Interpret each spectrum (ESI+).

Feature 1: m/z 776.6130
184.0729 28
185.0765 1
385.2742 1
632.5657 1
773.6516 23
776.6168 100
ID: Likely formula C43H86NO8P ([M+H]+, ion C43H87NO8P+). RT 452 s.

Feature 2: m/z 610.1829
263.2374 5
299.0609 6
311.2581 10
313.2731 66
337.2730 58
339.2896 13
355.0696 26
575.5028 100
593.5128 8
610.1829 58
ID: Reads as siloxane background ion. This scan alone may not settle the call. RT 458 s.

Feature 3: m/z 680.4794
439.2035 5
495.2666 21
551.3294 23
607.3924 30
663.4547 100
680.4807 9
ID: Losses from the precursor: NH3 to 663.4547. Likely Tris(2,4-di-tert-butylphenyl)phosphate, CC(C)(C)c1ccc(OP(=O)(Oc2ccc(C(C)(C)C)cc2C(C)(C)C)Oc2ccc(C(C)(C)C)cc2C(C)(C)C)c(C(C)(C)C)c1 (C42H63O4P, [M+NH4]+). Class: Organic phosphoric acids and derivatives. RT 462 s.
Chance of each structure for C42H63O4P [M+NH4]+: Tris(2,4-di-tert-butylphenyl)phosphate, CC(C)(C)c1ccc(OP(=O)(Oc2ccc(C(C)(C)C)cc2C(C)(C)C)Oc2ccc(C(C)(C)C)cc2C(C)(C)C)c(C(C)(C)C)c1, p=73% | tris(3,5-ditert-butylphenyl) phosphate, CC(C)(C)c1cc(OP(=O)(Oc2cc(C(C)(C)C)cc(C(C)(C)C)c2)Oc2cc(C(C)(C)C)cc(C(C)(C)C)c2)cc(C(C)(C)C)c1, p=4% | something else, p=23%

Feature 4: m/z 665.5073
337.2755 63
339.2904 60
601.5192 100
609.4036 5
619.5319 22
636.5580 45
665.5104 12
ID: Best ion formula, uncertain: C41H70NaO5+. RT 463 s.

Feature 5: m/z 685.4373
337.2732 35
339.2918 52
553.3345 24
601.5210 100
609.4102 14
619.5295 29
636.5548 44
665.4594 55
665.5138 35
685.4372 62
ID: Ion formula C42H63NaO4P+; adduct and structure open. This scan alone may not settle the call. Some main peaks are unassigned, so the spectrum may be mixed. RT 463 s.

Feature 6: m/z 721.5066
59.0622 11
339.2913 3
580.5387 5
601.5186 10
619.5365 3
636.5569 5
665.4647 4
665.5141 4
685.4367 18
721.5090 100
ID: Best ion formula, uncertain: C44H70N2O4P+. This ion alone may not settle the call. RT 464 s.

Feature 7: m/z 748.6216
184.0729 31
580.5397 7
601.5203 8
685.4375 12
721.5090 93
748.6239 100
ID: Peaks explained: 601.5203 C39H69O4+, 184.0729 C5H15NO4P+. Best ion formula, uncertain: C42H87NO7P+. RT 464 s.

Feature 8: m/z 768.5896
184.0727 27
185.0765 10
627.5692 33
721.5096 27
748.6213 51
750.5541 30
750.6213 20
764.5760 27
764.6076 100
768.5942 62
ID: Losses from the precursor: C2H8NO4P to 627.5692. Assigned ions: 627.5692 C42H75O3+, 184.0727 C5H15NO4P+. Best ion formula, uncertain: C44H83NO7P+. Some main peaks are unassigned, so the spectrum may be mixed. RT 464 s.

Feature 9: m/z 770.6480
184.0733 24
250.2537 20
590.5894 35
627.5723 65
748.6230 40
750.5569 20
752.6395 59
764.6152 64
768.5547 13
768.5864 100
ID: Losses from the precursor: H2O to 752.6395. Ion formula C45H88NO8+; adduct and structure open. This scan alone may not settle the call. RT 464 s.

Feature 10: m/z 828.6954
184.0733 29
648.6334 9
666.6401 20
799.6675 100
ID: Losses from the precursor: C6H10O5 to 666.6401. Fragments: 799.6675 C46H92N2O6P+, 184.0733 C5H15NO4P+. Tentatively the lipid SM 42:3;O2 (C47H91N2O6P, [M+NH4]+). RT 465 s.

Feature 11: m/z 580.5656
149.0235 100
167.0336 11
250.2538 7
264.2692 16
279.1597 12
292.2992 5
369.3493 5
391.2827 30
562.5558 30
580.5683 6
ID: Losses from the precursor: H2O to 562.5558. Best ion formula, uncertain: C37H74NO3+. This scan alone may not settle the call. RT 466 s.

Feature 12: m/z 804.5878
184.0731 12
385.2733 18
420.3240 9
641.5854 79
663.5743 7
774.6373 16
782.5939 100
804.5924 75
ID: Best ion formula, uncertain: C45H84NNaO7P+. RT 469 s.

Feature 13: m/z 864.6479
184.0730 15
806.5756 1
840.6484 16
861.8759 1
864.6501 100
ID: Ion formula C50H91NO8P+; adduct and structure open. RT 470 s.

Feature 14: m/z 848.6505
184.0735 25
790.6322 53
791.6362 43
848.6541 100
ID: Assigned ions: 791.6362 C48H88O6P+, 184.0735 C5H15NO4P+. Best ion formula, uncertain: C50H91NO7P+. RT 475 s.

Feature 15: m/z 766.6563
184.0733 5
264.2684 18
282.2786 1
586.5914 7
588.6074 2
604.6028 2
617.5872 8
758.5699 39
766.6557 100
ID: Losses from the precursor: C6H12O6 to 586.5914. Best ion formula, uncertain: C46H88NO7+. RT 477 s.

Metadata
Organism or sample type: Mus musculus
Time: 10 months
Treatment: maternal control diet plus BPA
Material: plasma
Title: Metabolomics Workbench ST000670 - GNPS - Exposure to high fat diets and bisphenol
